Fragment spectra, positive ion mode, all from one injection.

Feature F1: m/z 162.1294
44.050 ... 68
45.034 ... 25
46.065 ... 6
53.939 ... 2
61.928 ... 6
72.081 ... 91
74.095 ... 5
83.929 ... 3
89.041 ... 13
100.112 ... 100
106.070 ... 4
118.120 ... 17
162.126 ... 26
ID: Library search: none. No confident formula. Low-mass fragments fit 100.112 C6H14N+, 72.081 C4H10N+, 46.065 C2H8N+, 44.050 C2H6N+.

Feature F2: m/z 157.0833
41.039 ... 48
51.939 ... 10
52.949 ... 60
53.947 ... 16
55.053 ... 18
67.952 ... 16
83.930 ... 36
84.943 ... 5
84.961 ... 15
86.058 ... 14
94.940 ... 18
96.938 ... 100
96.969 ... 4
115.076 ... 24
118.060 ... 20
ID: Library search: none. No confident formula. Low-mass fragments fit 55.053 C4H7+.

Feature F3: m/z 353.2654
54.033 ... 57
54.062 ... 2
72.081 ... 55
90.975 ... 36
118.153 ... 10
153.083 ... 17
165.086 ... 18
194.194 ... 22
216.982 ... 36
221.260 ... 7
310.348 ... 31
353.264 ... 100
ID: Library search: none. No confident formula. Low-mass fragments fit 72.081 C4H10N+, 54.033 C3H4N+.

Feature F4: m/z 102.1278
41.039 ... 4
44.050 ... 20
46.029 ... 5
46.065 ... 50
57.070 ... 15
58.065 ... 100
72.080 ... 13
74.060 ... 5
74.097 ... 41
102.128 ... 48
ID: [M+H]+ of C6H15N, probably Triethylamine, CCN(CC)CC. Class: Organonitrogen compounds. Confidence 0.80.
Peaks: 102.128 C6H16N+ precursor | 74.097 C4H12N+ (C2H4 lost) | 72.080 C4H10N+ (C2H6 lost) | 58.065 C3H8N+ (C3H8 lost) | 57.070 C4H9+ (C2H7N lost) | 46.065 C2H8N+ (C4H8 lost) | 44.050 C2H6N+ (C4H10 lost) | 41.039 C3H5+ (C3H11N lost)
Candidates for C6H15N [M+H]+, with the chance of each: Triethylamine, CCN(CC)CC, p=0.80 | none of these, p=0.20

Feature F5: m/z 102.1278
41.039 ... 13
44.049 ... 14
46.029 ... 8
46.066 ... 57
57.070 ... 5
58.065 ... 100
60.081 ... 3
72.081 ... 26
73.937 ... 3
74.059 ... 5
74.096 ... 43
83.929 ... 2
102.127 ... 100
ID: [M+H]+ of C6H15N, probably Triethylamine, CCN(CC)CC. Class: Organonitrogen compounds. Confidence 0.80.
Peaks: 102.127 C6H16N+ precursor | 74.096 C4H12N+ (C2H4 lost) | 72.081 C4H10N+ (C2H6 lost) | 58.065 C3H8N+ (C3H8 lost) | 57.070 C4H9+ (C2H7N lost) | 46.066 C2H8N+ (C4H8 lost) | 44.049 C2H6N+ (C4H10 lost) | 41.039 C3H5+ (C3H11N lost)
Candidates for C6H15N [M+H]+, with the chance of each: Triethylamine, CCN(CC)CC, p=0.80 | none of these, p=0.20

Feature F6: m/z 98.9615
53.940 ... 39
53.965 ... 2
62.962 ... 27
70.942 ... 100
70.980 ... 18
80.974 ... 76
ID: Likely inorganic or metal-containing ion. Confidence 0.80.

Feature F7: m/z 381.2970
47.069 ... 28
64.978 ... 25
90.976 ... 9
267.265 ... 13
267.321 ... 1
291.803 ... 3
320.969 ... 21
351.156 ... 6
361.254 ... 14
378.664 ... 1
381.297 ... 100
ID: Tentative composition C21H42NaO4+.

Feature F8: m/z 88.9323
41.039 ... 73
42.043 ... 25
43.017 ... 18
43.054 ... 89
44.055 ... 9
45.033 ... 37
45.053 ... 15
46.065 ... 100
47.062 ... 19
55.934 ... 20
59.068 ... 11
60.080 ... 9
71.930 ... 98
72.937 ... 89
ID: Likely iron adduct ion: FeHO2+. Confidence 0.97.

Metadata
Source: Homo sapiens
Acquired on: 6545 Q-TOF LC/MS
Study: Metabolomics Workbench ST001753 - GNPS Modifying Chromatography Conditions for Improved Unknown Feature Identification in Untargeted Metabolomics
Keywords: GNPS
